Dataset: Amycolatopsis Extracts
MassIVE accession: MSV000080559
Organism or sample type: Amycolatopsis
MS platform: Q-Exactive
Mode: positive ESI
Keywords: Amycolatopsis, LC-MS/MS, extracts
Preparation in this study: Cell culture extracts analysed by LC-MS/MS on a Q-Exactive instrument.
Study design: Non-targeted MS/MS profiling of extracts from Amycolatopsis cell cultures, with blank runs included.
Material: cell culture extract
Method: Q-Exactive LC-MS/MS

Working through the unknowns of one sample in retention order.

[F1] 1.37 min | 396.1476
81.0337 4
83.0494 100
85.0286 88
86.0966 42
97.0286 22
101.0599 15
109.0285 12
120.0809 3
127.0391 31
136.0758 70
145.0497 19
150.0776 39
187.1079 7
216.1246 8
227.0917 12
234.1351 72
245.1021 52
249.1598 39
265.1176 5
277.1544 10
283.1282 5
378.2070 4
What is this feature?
Best ion formula, uncertain: C15H26NO11+. A better scan would help confirm this. Estimated probability 0.68.
Peaks:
  245.1021 C11H17O6+
  234.1351 C10H20NO5+
  227.0917 C11H15O5+
  145.0497 C6H9O4+
  127.0391 C6H7O3+
  109.0285 C6H5O2+
  101.0599 C5H9O2+
  97.0286 C5H5O2+
  85.0286 C4H5O2+
  83.0494 C5H7O+

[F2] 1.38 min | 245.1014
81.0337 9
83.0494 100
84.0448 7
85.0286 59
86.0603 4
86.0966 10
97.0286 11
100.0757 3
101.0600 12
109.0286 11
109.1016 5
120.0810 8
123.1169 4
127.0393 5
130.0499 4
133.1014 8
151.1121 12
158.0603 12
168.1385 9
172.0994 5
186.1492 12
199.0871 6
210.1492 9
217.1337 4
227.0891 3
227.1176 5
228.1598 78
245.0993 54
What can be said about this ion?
Best ion formula, uncertain: C11H17O6+. Estimated probability 0.57.
Peaks:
  245.0993 C11H17O6+ (precursor)
  133.1014 C10H13+
  127.0393 C6H7O3+
  109.1016 C8H13+
  109.0286 C6H5O2+
  101.0600 C5H9O2+
  97.0286 C5H5O2+
  85.0286 C4H5O2+
  83.0494 C5H7O+
  81.0337 C5H5O+

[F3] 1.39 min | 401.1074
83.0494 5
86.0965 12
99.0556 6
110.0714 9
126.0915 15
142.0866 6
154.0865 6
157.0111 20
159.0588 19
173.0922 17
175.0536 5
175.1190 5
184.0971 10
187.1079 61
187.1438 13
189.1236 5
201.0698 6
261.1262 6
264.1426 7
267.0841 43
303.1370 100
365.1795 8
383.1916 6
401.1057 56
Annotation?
Fragments with one fitting formula: 173.0922 C7H13N2O3+, 142.0866 C7H12NO2+, 99.0556 C4H7N2O+, 86.0965 C5H12N+, 83.0494 C5H7O+.

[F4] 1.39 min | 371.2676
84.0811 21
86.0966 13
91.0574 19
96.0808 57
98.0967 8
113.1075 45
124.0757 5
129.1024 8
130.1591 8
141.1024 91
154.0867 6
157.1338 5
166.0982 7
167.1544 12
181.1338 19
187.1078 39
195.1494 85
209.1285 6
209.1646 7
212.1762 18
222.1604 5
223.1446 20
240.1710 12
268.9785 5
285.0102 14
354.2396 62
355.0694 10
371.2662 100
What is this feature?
Candidate ion formulas, none certain: C18H35N4O4+ (89% of fragment height); C21H36N2NaO2+ (79% of fragment height). Mass differences fit NH3 to 354.2396. Fragments with one fitting formula: 167.1544 C10H19N2+, 157.1338 C8H17N2O+, 154.0867 C8H12NO2+, 130.1591 C8H20N+, 113.1075 C6H13N2+, 98.0967 C6H12N+, 96.0808 C6H10N+, 86.0966 C5H12N+, 84.0811 C5H10N+.

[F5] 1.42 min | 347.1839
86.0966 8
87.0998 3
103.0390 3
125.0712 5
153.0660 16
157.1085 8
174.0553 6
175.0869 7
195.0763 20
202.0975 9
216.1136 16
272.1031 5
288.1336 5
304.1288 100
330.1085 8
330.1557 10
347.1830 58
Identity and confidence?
Fragments with one fitting formula: 86.0966 C5H12N+.

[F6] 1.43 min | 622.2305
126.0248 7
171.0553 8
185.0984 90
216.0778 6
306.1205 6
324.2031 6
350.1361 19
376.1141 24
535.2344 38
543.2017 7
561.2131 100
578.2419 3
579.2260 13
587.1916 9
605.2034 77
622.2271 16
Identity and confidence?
Candidate ion formulas, none certain: C22H44N3O13S2+ (100% of fragment height). Mass differences fit NH3 to 605.2034, HNCO to 579.2260.

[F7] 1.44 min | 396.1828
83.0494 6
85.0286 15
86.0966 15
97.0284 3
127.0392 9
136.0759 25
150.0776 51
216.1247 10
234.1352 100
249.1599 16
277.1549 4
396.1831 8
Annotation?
Fragments with one fitting formula: 86.0966 C5H12N+, 85.0286 C4H5O2+, 83.0494 C5H7O+.

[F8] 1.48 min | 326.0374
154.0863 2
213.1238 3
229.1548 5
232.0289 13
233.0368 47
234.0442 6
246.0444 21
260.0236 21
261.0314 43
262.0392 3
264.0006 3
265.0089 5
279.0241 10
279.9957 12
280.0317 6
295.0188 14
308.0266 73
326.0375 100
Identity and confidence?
Likely Urothion, CSc1c(C(O)CO)sc2nc3nc(N)[nH]c(=O)c3nc12 (C11H11N5O3S2, [M+H]+). Estimated probability 0.76.
Possible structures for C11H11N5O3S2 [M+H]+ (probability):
  76% Urothion, CSc1c(C(O)CO)sc2nc3nc(N)[nH]c(=O)c3nc12
  24% something else
Peaks:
  326.0375 C11H12N5O3S2+ (precursor)
  308.0266 C11H10N5O2S2+ loss of H2O
  295.0188 C10H9N5O2S2+•
  280.0317 C10H10N5OS2+ loss of CH2O2
  279.9957 C9H6N5O2S2+ loss of C2H6O
  279.0241 C10H9N5OS2+•
  261.0314 C10H7N5O2S+•
  260.0236 C10H6N5O2S+ loss of CH6OS
  246.0444 C10H8N5OS+ loss of CH4O2S
  234.0442 C9H8N5OS+ loss of C2H4O2S
  232.0289 C9H6N5OS+ loss of C2H6O2S

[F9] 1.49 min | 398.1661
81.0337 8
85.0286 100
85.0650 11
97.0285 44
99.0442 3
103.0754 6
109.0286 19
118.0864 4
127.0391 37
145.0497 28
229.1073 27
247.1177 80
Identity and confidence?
Ion C15H28NO11+, likely [M+NH4]+ of C15H24O11; structure open. Estimated probability 0.86.
Peaks:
  247.1177 C11H19O6+
  229.1073 C11H17O5+
  145.0497 C6H9O4+
  127.0391 C6H7O3+
  109.0286 C6H5O2+
  103.0754 C5H11O2+
  97.0285 C5H5O2+
  85.0650 C5H9O+
  85.0286 C4H5O2+
  81.0337 C5H5O+

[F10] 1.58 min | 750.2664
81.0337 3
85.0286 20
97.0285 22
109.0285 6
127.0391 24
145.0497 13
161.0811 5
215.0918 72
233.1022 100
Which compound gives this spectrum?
Candidate ion formulas, none certain: C28H48NO22+ (97% of fragment height). If C28H48NO22+: peaks explained: 233.1022 C10H17O6+, 215.0918 C10H15O5+, 161.0811 C7H13O4+, 145.0497 C6H9O4+, 127.0391 C6H7O3+, 109.0285 C6H5O2+, 97.0285 C5H5O2+, 85.0286 C4H5O2+.

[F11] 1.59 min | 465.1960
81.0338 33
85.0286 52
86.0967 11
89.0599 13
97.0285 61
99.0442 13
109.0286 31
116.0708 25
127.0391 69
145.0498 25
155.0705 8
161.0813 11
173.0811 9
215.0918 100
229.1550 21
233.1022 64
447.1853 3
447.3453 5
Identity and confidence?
The ion at 233.1022 would be the monomer if this is a proton-bound dimer. Fragments with one fitting formula: 116.0708 C5H10NO2+, 89.0599 C4H9O2+, 86.0967 C5H12N+, 85.0286 C4H5O2+, 81.0338 C5H5O+.

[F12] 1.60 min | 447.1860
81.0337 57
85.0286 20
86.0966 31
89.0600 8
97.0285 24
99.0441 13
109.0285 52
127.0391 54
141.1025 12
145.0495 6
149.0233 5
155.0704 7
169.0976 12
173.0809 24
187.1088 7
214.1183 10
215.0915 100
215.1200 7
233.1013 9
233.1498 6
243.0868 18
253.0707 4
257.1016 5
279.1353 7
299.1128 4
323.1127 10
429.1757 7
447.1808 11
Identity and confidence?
Candidate ion formulas, none certain: C21H27N4O7+ (97% of fragment height). Fragments with one fitting formula: 141.1025 C7H13N2O+, 89.0600 C4H9O2+, 86.0966 C5H12N+, 85.0286 C4H5O2+, 81.0337 C5H5O+.

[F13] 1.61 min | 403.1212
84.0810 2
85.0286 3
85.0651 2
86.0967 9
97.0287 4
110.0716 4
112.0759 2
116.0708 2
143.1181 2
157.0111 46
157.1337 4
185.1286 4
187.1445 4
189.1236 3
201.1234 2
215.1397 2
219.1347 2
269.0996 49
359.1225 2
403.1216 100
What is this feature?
Fragments with one fitting formula: 97.0287 C5H5O2+, 86.0967 C5H12N+, 85.0286 C4H5O2+.

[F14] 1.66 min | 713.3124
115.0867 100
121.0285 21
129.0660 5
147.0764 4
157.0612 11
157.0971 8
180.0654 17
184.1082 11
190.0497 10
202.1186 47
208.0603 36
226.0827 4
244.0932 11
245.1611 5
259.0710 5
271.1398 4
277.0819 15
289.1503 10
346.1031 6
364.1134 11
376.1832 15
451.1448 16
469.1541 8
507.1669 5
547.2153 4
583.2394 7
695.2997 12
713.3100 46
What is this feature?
Mass differences fit H2O to 695.2997. Fragments with one fitting formula: 115.0867 C5H11N2O+.

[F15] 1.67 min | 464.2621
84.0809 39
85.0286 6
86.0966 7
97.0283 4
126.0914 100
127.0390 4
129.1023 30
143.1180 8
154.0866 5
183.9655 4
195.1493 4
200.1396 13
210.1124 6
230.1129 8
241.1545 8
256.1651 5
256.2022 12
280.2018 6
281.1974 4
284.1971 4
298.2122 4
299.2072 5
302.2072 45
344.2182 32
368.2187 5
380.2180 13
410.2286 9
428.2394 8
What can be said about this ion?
Fragments with one fitting formula: 154.0866 C8H12NO2+, 86.0966 C5H12N+, 85.0286 C4H5O2+, 84.0809 C5H10N+.

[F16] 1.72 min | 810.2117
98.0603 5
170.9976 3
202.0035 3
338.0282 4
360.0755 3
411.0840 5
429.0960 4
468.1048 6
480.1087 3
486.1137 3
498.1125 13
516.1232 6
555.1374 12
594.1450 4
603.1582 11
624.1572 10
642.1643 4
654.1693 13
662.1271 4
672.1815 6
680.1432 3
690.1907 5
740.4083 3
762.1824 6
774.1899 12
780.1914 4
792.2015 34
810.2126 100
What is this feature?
Mass differences fit H2O to 792.2015, 2 H2O to 774.1899. Fragments with one fitting formula: 98.0603 C5H8NO+.

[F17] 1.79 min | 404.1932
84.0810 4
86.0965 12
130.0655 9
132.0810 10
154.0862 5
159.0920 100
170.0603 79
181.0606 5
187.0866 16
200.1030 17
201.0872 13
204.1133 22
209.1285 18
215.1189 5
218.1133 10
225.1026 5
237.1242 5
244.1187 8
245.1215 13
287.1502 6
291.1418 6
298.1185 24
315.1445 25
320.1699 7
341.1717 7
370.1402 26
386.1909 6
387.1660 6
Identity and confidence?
Tentatively CC(NC(=O)C(CCC(N)=O)NC(=O)C(N)Cc1c[nH]c2ccccc12)C(=O)O or a related isomer (C19H25N5O5, [M+H]+). Class: Polypeptides. Estimated probability 0.67.
Possible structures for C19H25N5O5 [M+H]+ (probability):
  67% CC(NC(=O)C(CCC(N)=O)NC(=O)C(N)Cc1c[nH]c2ccccc12)C(=O)O
  33% something else
Peaks:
  387.1660 C19H23N4O5+ loss of NH3
  315.1445 C16H19N4O3+ loss of C3H7NO2
  298.1185 C16H16N3O3+
  287.1502 C15H19N4O2+
  237.1242 C12H17N2O3+
  225.1026 C14H13N2O+
  218.1133 C8H16N3O4+
  215.1189 C13H15N2O+
  209.1285 C11H17N2O2+
  204.1133 C11H14N3O+
  201.0872 C8H13N2O4+
  200.1030 C8H14N3O3+
  187.0866 C11H11N2O+
  181.0606 C8H9N2O3+
  170.0603 C11H8NO+
  159.0920 C10H11N2+
  154.0862 C8H12NO2+
  132.0810 C9H10N+
  130.0655 C9H8N+
  86.0965 C5H12N+
  84.0810 C5H10N+

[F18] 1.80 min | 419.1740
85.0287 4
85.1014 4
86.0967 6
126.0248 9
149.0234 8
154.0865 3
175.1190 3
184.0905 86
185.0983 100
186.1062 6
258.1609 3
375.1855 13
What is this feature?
Mass differences fit CO2 to 375.1855. Fragments with one fitting formula: 86.0967 C5H12N+.

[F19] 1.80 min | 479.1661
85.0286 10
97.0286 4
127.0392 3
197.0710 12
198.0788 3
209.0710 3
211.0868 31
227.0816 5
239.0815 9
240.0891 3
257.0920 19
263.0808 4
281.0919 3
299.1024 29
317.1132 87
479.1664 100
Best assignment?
Ion C22H27N2O10+, likely [M+H]+ of C22H26N2O10; structure open. Estimated probability 0.82.
Peaks:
  479.1664 C22H27N2O10+ (precursor)
  317.1132 C16H17N2O5+
  299.1024 C16H15N2O4+
  263.0808 C16H11N2O2+
  257.0920 C14H13N2O3+
  239.0815 C14H11N2O2+
  227.0816 C13H11N2O2+
  211.0868 C13H11N2O+
  197.0710 C12H9N2O+
  97.0286 C5H5O2+
  85.0286 C4H5O2+
